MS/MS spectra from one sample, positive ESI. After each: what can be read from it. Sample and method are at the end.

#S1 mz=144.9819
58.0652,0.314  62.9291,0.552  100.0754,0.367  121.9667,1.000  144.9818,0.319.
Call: Reads as inorganic or metal-containing ion. This scan alone may not settle the call. Confidence 0.78. The spectrum may be mixed. tR 68 s. Energy setting: 50.

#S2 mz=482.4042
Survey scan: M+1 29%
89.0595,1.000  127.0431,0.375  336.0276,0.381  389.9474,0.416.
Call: Ion formula C25H56NO7+; adduct and structure open. This scan alone may not settle the call. tR 67 s. Energy setting: 50.

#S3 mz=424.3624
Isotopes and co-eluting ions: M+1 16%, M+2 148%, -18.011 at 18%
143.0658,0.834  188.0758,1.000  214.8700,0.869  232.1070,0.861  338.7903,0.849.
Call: Tentative composition C22H50NO6+. This scan alone may not settle the call. Much of the strong signal is not assigned to this ion. tR 72 s. Energy setting: 50.

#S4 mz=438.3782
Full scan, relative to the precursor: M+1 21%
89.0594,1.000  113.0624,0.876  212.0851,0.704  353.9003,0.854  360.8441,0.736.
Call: Ion formula C23H52NO6+; adduct and structure open. This scan alone may not settle the call. Much of the strong signal is not assigned to this ion. tR 69 s. Energy setting: 50.

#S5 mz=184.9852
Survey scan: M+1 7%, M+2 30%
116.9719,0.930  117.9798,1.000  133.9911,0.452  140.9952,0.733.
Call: Reads as inorganic or metal-containing ion. This scan alone may not settle the call. Confidence 0.78. tR 68 s. Energy setting: 50.

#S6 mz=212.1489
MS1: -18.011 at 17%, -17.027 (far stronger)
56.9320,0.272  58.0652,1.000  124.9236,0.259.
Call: Tentative composition C8H22NO5+. This scan alone may not settle the call. Confidence 0.84. tR 73 s. Energy setting: 50.
Assigned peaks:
- m/z 58.0652 C3H8N+

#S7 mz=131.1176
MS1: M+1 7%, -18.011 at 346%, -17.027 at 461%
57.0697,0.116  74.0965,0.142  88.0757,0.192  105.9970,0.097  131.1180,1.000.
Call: Likely formula C6H14N2O ([M+H]+, ion C6H15N2O+). Confidence 0.77. tR 68 s. Energy setting: 50.
Assigned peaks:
- m/z 57.0697 C4H9+ (loss of C2H6N2O)
- m/z 74.0965 C4H12N+ (loss of C2H3NO)
- m/z 88.0757 C4H10NO+ (loss of C2H5N)
- m/z 131.1180 C6H15N2O+ (precursor)
Ranked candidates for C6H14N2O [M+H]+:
- 10% N-[(2-methylpropylamino)methyl]formamide, CC(C)CNCNC=O
- 90% none of these

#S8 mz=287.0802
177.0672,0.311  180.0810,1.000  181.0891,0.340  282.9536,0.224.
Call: Tentative composition C9H21O6P2+. This scan alone may not settle the call. tR 73 s. Energy setting: 50.

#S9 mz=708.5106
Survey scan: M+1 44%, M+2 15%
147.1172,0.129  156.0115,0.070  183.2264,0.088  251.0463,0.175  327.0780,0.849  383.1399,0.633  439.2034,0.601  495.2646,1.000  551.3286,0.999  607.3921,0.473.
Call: Formula candidates: C44H71NO4P+, score 0.29. tR 74 s. Energy setting: 50.

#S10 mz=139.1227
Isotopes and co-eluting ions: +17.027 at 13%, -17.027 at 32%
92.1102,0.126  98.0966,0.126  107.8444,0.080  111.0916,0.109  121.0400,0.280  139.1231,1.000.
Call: Ion formula C8H15N2+; adduct and structure open. tR 72 s. Energy setting: 50.

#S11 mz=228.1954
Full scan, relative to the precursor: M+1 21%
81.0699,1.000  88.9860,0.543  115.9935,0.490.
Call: Ion formula C13H26NO2+; adduct and structure open. tR 72 s. Energy setting: 50.

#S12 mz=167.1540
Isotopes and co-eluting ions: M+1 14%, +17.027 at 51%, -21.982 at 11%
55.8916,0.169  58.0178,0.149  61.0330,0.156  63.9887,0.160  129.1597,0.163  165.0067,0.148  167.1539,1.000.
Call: Tentative composition C10H19N2+. This scan alone may not settle the call. tR 70 s. Energy setting: 50.

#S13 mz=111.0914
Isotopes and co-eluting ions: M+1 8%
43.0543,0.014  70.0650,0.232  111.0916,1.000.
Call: Ion formula C6H11N2+; adduct and structure open. This scan alone may not settle the call. Confidence 0.97. tR 72 s. Energy setting: 50.
Assigned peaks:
- m/z 43.0543 C3H7+ (loss of C3H4N2)
- m/z 70.0650 C4H8N+ (loss of C2H3N)
- m/z 111.0916 C6H11N2+ (precursor)

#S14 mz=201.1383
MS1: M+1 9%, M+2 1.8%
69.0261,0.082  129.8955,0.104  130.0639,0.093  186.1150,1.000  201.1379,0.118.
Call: Ion formula C13H17N2+; adduct and structure open. Confidence 0.95. tR 68 s. Energy setting: 50.
Assigned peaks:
- m/z 186.1150 C12H14N2+•
- m/z 201.1379 C13H17N2+ (precursor)
Ranked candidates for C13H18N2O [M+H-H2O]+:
- 20% 5-MeO-DMT, COc1ccc2[nH]cc(CCN(C)C)c2c1
- 80% none of these

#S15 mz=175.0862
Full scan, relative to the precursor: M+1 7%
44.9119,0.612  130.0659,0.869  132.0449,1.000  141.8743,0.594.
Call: Likely formula C10H10N2O ([M+H]+, ion C10H11N2O+). This scan alone may not settle the call. Confidence 0.83. tR 72 s. Energy setting: 50.
Assigned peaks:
- m/z 130.0659 C9H8N+ (loss of CH3NO)
- m/z 132.0449 C8H6NO+ (loss of C2H5N)
Ranked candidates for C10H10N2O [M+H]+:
- 12% 1,3-dihydro-5-methyl-2h-1,4-benzodiazepen-2-one, CC1=NCC(O)=Nc2ccccc21
- 88% none of these

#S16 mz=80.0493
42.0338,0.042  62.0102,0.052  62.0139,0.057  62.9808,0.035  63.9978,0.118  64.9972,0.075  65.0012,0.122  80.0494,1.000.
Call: Tentative composition C5H6N+. Possibly formed in the source. The spectrum may be mixed. tR 70 s. Energy setting: 50.

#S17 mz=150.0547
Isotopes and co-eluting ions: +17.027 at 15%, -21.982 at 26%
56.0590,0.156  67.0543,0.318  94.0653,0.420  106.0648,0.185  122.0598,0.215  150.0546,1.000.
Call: Ion formula C8H8NO2+; adduct and structure open. Confidence 1.00. tR 73 s. Energy setting: 50.
Assigned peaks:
- m/z 67.0543 C5H7+ (loss of C3HNO2)
- m/z 94.0653 C6H8N+ (loss of C2O2)
- m/z 106.0648 C7H8N+ (loss of CO2)
- m/z 122.0598 C7H8NO+ (loss of CO)
- m/z 150.0546 C8H8NO2+ (precursor)
Ranked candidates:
- 30% Pyridoxal, Cc1ncc(CO)c(C=O)c1O as [M+H-H2O]+
- 4% 2-(2,5-dihydroxyphenyl)acetonitrile, N#CCc1cc(O)ccc1O as [M+H]+
- 66% none of these

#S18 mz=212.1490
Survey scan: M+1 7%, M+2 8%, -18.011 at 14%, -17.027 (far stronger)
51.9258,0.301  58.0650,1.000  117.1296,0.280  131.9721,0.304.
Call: Tentative composition C8H22NO5+. Confidence 0.60. tR 68 s. Energy setting: 50.
Assigned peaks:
- m/z 58.0650 C3H8N+

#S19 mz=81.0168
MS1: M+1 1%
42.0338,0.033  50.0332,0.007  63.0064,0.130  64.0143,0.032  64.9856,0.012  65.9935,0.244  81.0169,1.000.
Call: Neutral losses: H2O to 63.0064. Small ions: 42.0338 C2H4N+. tR 75 s. Energy setting: 50.

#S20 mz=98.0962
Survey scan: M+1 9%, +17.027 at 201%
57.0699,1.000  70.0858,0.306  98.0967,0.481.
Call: Ion formula C6H12N+; adduct and structure open. This scan alone may not settle the call. Confidence 0.97. tR 75 s. Energy setting: 50.
Assigned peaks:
- m/z 57.0699 C4H9+ (loss of C2H3N)
- m/z 98.0967 C6H12N+ (precursor)

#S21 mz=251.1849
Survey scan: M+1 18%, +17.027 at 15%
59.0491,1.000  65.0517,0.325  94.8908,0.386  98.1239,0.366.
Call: Tentative composition C12H27O5+. This scan alone may not settle the call. Much of the strong signal is not assigned to this ion. tR 68 s. Energy setting: 50.

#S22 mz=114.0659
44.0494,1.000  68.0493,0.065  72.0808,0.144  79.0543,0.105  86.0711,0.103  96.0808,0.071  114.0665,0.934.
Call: Likely Creatinine, CN1CC(=O)NC1=N (C4H7N3O, [M+H]+). Likely class: Carboxylic acids and derivatives. Confidence 0.85. The spectrum may be mixed. tR 70 s. Energy setting: 50.
Assigned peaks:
- m/z 44.0494 C2H6N+ (loss of C2H2N2O)
- m/z 86.0711 C3H8N3+ (loss of CO)
- m/z 114.0665 C4H8N3O+ (precursor)
Ranked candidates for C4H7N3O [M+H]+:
- 85% Creatinine, CN1CC(=O)NC1=N
- 15% none of these

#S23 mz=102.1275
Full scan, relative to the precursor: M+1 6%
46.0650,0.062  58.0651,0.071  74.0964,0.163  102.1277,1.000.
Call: Tentatively Triethylamine, CCN(CC)CC or a related isomer (C6H15N, [M+H]+). Confidence 0.51. tR 70 s. Energy setting: 50.
Assigned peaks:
- m/z 46.0650 C2H8N+ (loss of C4H8)
- m/z 58.0651 C3H8N+ (loss of C3H8)
- m/z 74.0964 C4H12N+ (loss of C2H4)
- m/z 102.1277 C6H16N+ (precursor)
Ranked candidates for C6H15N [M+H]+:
- 48% Triethylamine, CCN(CC)CC
- 52% none of these

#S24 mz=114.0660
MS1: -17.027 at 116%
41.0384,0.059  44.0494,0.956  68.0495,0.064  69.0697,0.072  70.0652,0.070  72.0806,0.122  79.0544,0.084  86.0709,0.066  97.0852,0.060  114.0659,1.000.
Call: Likely Creatinine, CN1CC(=O)NC1=N (C4H7N3O, [M+H]+). Confidence 0.84. tR 74 s. Energy setting: 50.
Assigned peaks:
- m/z 41.0384 C3H5+ (loss of CH3N3O)
- m/z 44.0494 C2H6N+ (loss of C2H2N2O)
- m/z 86.0709 C3H8N3+ (loss of CO)
- m/z 114.0659 C4H8N3O+ (precursor)
Ranked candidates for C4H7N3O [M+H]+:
- 84% Creatinine, CN1CC(=O)NC1=N
- 16% none of these

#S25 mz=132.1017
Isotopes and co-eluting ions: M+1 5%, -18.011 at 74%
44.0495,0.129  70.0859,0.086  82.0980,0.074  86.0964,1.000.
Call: Likely formula C6H13NO2 ([M+H]+, ion C6H14NO2+). Likely class: Carboxylic acids and derivatives. Confidence 0.87. tR 74 s. Energy setting: 50.
Assigned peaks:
- m/z 44.0495 C2H6N+ (loss of C4H8O2)
- m/z 86.0964 C5H12N+ (loss of CH2O2)
Ranked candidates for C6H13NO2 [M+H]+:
- 34% Leucine, CC(C)CC(N)C(=O)O
- 66% none of these

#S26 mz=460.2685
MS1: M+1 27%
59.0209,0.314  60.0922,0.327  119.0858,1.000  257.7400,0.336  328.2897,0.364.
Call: Tentative composition C26H38NO6+. Much of the strong signal is not assigned to this ion. tR 71 s. Energy setting: 50.

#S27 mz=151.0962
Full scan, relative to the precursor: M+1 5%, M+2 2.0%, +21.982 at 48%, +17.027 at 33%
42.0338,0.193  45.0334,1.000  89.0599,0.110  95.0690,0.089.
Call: Tentatively Triethylene glycol, OCCOCCOCCO (C6H14O4, [M+H]+). Confidence 0.55. tR 69 s. Energy setting: 50.
Assigned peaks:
- m/z 45.0334 C2H5O+
- m/z 89.0599 C4H9O2+ (loss of C2H6O2)
Ranked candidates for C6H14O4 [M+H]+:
- 55% Triethylene glycol, OCCOCCOCCO
- 45% none of these

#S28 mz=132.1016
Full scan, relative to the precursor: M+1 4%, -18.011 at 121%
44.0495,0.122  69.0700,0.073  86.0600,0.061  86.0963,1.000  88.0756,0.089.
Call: Likely Leucine, CC(C)CC(N)C(=O)O or a close isomer (C6H13NO2, [M+H]+). Confidence 0.82. tR 69 s. Energy setting: 50.
Assigned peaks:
- m/z 44.0495 C2H6N+ (loss of C4H8O2)
- m/z 69.0700 C5H9+ (loss of CH5NO2)
- m/z 86.0600 C4H8NO+ (loss of C2H6O)
- m/z 86.0963 C5H12N+ (loss of CH2O2)
- m/z 88.0756 C4H10NO+ (loss of C2H4O)
Ranked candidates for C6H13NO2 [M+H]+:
- 82% Leucine, CC(C)CC(N)C(=O)O
- 18% none of these

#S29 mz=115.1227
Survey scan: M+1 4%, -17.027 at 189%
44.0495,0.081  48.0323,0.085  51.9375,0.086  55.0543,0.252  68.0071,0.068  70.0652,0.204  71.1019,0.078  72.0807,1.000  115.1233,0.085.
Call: Likely formula C6H14N2 ([M+H]+, ion C6H15N2+). Confidence 0.73. tR 69 s. Energy setting: 50.
Assigned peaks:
- m/z 44.0495 C2H6N+ (loss of C4H9N)
- m/z 55.0543 C4H7+ (loss of C2H8N2)
- m/z 70.0652 C4H8N+ (loss of C2H7N)
- m/z 72.0807 C4H10N+ (loss of C2H5N)
- m/z 115.1233 C6H15N2+ (precursor)
Ranked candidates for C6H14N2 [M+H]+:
- 5% 2,4,5-trimethylimidazolidine, CC1NC(C)C(C)N1
- 4% 2-methyl-1,3-diazepane, CC1NCCCCN1
- 4% N'-ethenylbutane-1,4-diamine, C=CNCCCCN
- 3% 2-(aziridin-1-yl)-2-methylpropan-1-amine, CC(C)(CN)N1CC1
- 84% none of these

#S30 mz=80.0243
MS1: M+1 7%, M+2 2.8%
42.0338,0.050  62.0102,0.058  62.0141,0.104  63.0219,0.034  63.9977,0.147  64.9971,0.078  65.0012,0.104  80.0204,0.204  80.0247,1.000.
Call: Ion formula C2H7OS+; adduct and structure open. What was isolated is the M+1 isotope of that ion. tR 71 s. Energy setting: 50.

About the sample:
Species: Homo sapiens (uninfected)
Mass spectrometer: Thermo Orbitrap Exploris 240
Time: 8 h
Health: uninfected
Material: red blood cells
Dose: 41 µM
Run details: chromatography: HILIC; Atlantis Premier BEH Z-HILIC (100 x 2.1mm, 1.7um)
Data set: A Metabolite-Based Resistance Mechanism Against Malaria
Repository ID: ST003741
